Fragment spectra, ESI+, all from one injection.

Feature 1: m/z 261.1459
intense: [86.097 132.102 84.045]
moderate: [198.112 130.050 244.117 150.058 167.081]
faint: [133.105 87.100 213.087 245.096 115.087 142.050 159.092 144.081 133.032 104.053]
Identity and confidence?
[M+H]+ of C11H20N2O5; a weak lead is gamma-Glutamylleucine, CC(C)CC(NC(=O)CCC(N)C(=O)O)C(=O)O or something close to it. Confidence 0.66. RT = 74 s.
Ranked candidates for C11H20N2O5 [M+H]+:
0.38 gamma-Glutamylleucine, CC(C)CC(NC(=O)CCC(N)C(=O)O)C(=O)O
0.11 gamma-Glu-Ile, CCC(C)C(NC(=O)CCC(N)C(=O)O)C(=O)O
0.03 2-[[(4S)-4-amino-4-carboxybutanoyl]amino]hexanoic acid, CCCCC(NC(=O)CCC(N)C(=O)O)C(=O)O
0.48 not listed
Peaks:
m/z 244.117 C11H18NO5+
m/z 213.087 C9H13N2O4+
m/z 198.112 C10H16NO3+
m/z 167.081 C8H11N2O2+
m/z 132.102 C6H14NO2+
m/z 130.050 C5H8NO3+
m/z 86.097 C5H12N+
m/z 84.045 C4H6NO+

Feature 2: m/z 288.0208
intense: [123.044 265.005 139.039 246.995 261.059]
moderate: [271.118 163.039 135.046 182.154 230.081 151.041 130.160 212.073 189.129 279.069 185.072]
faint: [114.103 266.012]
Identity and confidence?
Unassigned. RT = 74 s

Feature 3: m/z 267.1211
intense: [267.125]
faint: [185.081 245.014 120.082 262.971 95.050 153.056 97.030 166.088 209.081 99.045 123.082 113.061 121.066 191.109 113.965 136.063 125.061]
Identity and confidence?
Not annotated. RT = 74 s

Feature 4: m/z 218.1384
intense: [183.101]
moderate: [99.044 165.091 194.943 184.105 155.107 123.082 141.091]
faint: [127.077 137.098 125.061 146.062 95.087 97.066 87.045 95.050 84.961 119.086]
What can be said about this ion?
C10H20NO4+; most likely C10H16O4 as [M+NH4]+. No structure assigned. This scan alone may not settle the call. Confidence 0.92. RT = 74 s.
Peaks:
m/z 183.101 C10H15O3+
m/z 165.091 C10H13O2+
m/z 155.107 C9H15O2+
m/z 141.091 C8H13O2+
m/z 99.044 C5H7O2+

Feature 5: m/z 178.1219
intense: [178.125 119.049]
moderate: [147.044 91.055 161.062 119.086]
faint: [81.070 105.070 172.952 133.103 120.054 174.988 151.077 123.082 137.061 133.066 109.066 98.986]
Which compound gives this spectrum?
Losses from the precursor: C3H9N to 119.049. By mass alone: 119.086 C9H11+, 105.070 C8H9+, 91.055 C7H7+, 81.070 C6H9+. Commonly read as 91.055 (benzyl or tropylium), though other structures fit. RT = 75 s

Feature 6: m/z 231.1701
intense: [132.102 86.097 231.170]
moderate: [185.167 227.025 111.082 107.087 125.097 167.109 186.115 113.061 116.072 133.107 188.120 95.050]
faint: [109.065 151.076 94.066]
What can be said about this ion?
C11H23N2O3+; most likely C11H22N2O3 as [M+H]+. No structure assigned. Likely class: Carboxylic acids and derivatives. This scan alone may not settle the call. Confidence 0.88. RT = 76 s.
Peaks:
m/z 231.170 C11H23N2O3+ precursor
m/z 132.102 C6H14NO2+
m/z 109.065 C7H9O+
m/z 94.066 C6H8N+
m/z 86.097 C5H12N+

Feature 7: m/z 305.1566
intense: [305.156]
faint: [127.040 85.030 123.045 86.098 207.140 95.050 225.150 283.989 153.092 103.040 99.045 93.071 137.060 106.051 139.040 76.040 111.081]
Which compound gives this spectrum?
By mass alone: 153.092 C9H13O2+, 137.060 C8H9O2+. RT = 76 s

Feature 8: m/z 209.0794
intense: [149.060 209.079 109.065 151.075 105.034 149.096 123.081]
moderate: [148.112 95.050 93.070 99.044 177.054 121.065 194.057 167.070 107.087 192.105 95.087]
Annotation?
Losses from the precursor: CH4O to 177.054, C2H2O to 167.070, C2H4O2 to 149.060. By mass alone: 121.065 C8H9O+, 109.065 C7H9O+, 99.044 C5H7O2+, 95.050 C6H7O+, 93.070 C7H9+. RT = 76 s

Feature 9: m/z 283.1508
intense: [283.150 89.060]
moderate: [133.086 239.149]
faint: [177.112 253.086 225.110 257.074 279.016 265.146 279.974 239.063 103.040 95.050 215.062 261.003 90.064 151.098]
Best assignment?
Best ion formula, uncertain: C13H24NaO5+. This scan alone may not settle the call. Confidence 0.85. RT = 77 s.
Peaks:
m/z 283.150 C13H24NaO5+ precursor
m/z 225.110 C10H18NaO4+
m/z 177.112 C8H17O4+
m/z 133.086 C6H13O3+
m/z 89.060 C4H9O2+

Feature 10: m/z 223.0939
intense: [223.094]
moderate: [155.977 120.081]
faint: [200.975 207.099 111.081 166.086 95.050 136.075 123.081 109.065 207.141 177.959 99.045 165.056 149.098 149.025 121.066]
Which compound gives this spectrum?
By mass alone: 120.081 C8H10N+, 111.081 C7H11O+, 109.065 C7H9O+. Commonly read as 120.081 (phenylalanine immonium), though other structures fit. RT = 78 s

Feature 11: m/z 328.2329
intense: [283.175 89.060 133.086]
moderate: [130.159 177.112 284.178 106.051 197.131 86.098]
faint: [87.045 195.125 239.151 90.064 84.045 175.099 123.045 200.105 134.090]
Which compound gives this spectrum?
Best ion formula, uncertain: C14H34NO7+. Likely class: Organooxygen compounds. Confidence 0.90. RT = 78 s.
Peaks:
m/z 283.175 C12H27O7+
m/z 177.112 C8H17O4+
m/z 133.086 C6H13O3+
m/z 89.060 C4H9O2+
m/z 87.045 C4H7O2+

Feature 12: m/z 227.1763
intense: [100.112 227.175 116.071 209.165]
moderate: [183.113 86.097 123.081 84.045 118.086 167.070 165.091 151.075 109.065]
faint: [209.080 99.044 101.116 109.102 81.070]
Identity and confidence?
C12H23N2O2+; most likely C12H22N2O2 as [M+H]+. No structure assigned. Confidence 0.77. RT = 78 s.
Ranked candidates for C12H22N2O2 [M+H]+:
0.36 1,8-diazacyclotetradecane-2,7-dione, O=C1CCCCC(=O)NCCCCCCN1
0.64 not listed
Peaks:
m/z 227.175 C12H23N2O2+ precursor
m/z 209.165 C12H21N2O+
m/z 183.113 C9H15N2O2+
m/z 118.086 C5H12NO2+
m/z 116.071 C5H10NO2+
m/z 109.102 C8H13+
m/z 109.065 C7H9O+
m/z 100.112 C6H14N+
m/z 99.044 C5H7O2+
m/z 86.097 C5H12N+
m/z 84.045 C4H6NO+
m/z 81.070 C6H9+

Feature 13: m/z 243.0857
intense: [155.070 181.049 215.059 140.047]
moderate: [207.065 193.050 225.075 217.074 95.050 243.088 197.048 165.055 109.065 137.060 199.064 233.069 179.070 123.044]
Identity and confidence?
Losses from the precursor: H2O to 225.075, 2 H2O to 207.065, CH2O2 + H2O to 179.070. By mass alone: 123.044 C7H7O2+, 109.065 C7H9O+, 95.050 C6H7O+. RT = 78 s

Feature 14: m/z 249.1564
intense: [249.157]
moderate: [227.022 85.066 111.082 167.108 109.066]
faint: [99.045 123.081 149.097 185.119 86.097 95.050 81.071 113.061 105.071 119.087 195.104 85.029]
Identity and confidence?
Best ion formula, uncertain: C12H22N2NaO2+. This scan alone may not settle the call. RT = 79 s

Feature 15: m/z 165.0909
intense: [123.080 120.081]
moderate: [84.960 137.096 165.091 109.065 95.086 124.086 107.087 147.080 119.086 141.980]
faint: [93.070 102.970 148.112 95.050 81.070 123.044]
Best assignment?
Losses from the precursor: CO to 137.096. By mass alone: 123.044 C7H7O2+, 120.081 C8H10N+, 119.086 C9H11+, 109.065 C7H9O+, 95.086 C7H11+, 95.050 C6H7O+, 93.070 C7H9+, 81.070 C6H9+. Commonly read as 120.081 (phenylalanine immonium), though other structures fit. RT = 80 s

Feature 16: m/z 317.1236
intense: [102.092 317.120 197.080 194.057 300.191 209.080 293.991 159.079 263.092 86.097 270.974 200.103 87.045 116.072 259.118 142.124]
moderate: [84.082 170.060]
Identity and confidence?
Formula candidates: C15H17N4O4+ (58% of fragment height). Losses from the precursor: 3 H2O to 263.092. By mass alone: 102.092 C5H12NO+, 86.097 C5H12N+. Commonly read as 86.097 (leucine or isoleucine immonium), though other structures fit. RT = 80 s

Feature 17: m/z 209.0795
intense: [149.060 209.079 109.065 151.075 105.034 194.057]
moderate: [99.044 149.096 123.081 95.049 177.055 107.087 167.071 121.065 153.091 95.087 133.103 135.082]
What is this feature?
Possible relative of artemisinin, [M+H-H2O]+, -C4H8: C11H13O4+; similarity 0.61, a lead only. Formula candidates: C11H13O4+ (72% of fragment height). If C11H13O4+: fragments: 177.055 C10H9O3+, 167.071 C9H11O3+, 153.091 C9H13O2+, 151.075 C9H11O2+, 149.060 C9H9O2+, 121.065 C8H9O+, 109.065 C7H9O+, 105.034 C7H5O+, 99.044 C5H7O2+, 95.049 C6H7O+. Losses from the precursor: CH4O to 177.055, C2H4O2 to 149.060. RT = 82 s

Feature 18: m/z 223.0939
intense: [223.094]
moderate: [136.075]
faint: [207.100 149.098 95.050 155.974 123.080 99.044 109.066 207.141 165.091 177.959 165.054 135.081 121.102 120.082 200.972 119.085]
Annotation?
By mass alone: 99.044 C5H7O2+, 95.050 C6H7O+. RT = 84 s

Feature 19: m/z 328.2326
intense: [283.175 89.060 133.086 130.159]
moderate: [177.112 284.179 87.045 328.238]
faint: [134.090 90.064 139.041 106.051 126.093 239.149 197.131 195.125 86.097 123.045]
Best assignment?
Best ion formula, uncertain: C14H34NO7+. Likely class: Organooxygen compounds. This scan alone may not settle the call. Confidence 0.87. RT = 84 s.
Peaks:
m/z 283.175 C12H27O7+
m/z 239.149 C10H23O6+
m/z 177.112 C8H17O4+
m/z 133.086 C6H13O3+
m/z 89.060 C4H9O2+
m/z 87.045 C4H7O2+

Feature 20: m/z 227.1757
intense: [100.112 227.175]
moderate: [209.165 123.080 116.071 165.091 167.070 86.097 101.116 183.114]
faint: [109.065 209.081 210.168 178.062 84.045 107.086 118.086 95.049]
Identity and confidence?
C12H23N2O2+; most likely C12H22N2O2 as [M+H]+. No structure assigned. Confidence 0.78. RT = 84 s.
Ranked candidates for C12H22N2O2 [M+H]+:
0.36 1,8-diazacyclotetradecane-2,7-dione, O=C1CCCCC(=O)NCCCCCCN1
0.64 not listed
Peaks:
m/z 227.175 C12H23N2O2+ precursor
m/z 209.165 C12H21N2O+
m/z 118.086 C5H12NO2+
m/z 116.071 C5H10NO2+
m/z 109.065 C7H9O+
m/z 107.086 C8H11+
m/z 100.112 C6H14N+
m/z 95.049 C6H7O+
m/z 86.097 C5H12N+
m/z 84.045 C4H6NO+

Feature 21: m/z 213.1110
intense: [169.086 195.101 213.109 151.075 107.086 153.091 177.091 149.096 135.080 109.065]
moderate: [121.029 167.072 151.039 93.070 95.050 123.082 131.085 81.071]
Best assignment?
Losses from the precursor: H2O to 195.101, 2 H2O to 177.091, C2H4O2 to 153.091, CH2O2 + H2O to 149.096. By mass alone: 135.080 C9H11O+, 109.065 C7H9O+, 107.086 C8H11+, 95.050 C6H7O+, 93.070 C7H9+. RT = 85 s

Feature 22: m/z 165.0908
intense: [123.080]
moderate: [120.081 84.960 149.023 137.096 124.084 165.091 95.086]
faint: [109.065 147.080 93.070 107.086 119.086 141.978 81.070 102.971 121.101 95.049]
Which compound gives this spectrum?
Losses from the precursor: CO to 137.096. By mass alone: 120.081 C8H10N+, 119.086 C9H11+, 109.065 C7H9O+, 107.086 C8H11+, 95.086 C7H11+, 93.070 C7H9+. Commonly read as 120.081 (phenylalanine immonium), though other structures fit. RT = 86 s

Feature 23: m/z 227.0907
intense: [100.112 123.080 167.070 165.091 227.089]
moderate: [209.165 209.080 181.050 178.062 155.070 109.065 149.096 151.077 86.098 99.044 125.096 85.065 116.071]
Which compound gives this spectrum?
Losses from the precursor: H2O to 209.080, C2H6O to 181.050, C2H4O2 to 167.070. By mass alone: 149.096 C10H13O+, 116.071 C5H10NO2+, 109.065 C7H9O+, 99.044 C5H7O2+, 85.065 C5H9O+. RT = 87 s

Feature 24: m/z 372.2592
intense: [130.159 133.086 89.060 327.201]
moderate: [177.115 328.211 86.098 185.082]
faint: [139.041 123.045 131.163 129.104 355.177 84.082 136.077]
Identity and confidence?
Best ion formula, uncertain: C16H38NO8+. Likely class: Organooxygen compounds. Confidence 0.87. RT = 87 s.
Peaks:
m/z 327.201 C14H31O8+
m/z 177.115 C11H15NO+•
m/z 133.086 C6H13O3+
m/z 89.060 C4H9O2+

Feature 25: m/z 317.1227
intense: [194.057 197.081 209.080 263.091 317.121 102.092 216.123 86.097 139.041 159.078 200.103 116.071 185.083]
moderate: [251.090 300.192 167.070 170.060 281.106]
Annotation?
Losses from the precursor: 3 H2O to 263.091. By mass alone: 116.071 C5H10NO2+, 102.092 C5H12NO+, 86.097 C5H12N+. Commonly read as 86.097 (leucine or isoleucine immonium), though other structures fit. RT = 87 s

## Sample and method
Listed for the study as a whole: Homo sapiens, environmental samples
MS platform: Orbitrap (Q-Exactive)
Study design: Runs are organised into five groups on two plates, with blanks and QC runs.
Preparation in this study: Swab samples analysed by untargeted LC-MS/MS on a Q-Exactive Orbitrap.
Sample metadata: material: swab
